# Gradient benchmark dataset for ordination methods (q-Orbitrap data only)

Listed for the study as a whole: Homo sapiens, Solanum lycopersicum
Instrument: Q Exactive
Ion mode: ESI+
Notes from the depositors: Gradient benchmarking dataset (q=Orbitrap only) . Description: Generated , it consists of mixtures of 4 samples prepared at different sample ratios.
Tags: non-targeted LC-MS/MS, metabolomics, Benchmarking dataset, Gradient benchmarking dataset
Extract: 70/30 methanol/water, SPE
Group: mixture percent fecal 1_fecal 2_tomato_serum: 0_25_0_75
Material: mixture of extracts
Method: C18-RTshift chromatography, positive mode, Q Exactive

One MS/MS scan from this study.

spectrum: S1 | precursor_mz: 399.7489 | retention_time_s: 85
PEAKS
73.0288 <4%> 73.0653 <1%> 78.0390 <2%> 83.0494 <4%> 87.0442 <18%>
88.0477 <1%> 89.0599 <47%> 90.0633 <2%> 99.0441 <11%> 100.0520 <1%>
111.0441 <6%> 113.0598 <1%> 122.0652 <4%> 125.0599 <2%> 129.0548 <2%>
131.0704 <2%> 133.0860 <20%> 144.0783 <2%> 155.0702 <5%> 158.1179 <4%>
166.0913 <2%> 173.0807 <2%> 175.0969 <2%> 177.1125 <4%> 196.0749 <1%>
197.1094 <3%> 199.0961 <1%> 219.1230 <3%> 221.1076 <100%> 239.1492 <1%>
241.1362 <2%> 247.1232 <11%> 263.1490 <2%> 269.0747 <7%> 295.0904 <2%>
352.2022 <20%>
Fragments with one fitting formula: 133.0860 C6H13O3+, 111.0441 C6H7O2+, 99.0441 C5H7O2+, 89.0599 C4H9O2+, 87.0442 C4H7O2+. Commonly read as 133.0860 (polyethylene glycol unit), 89.0599 (polyethylene glycol unit), though other structures fit.
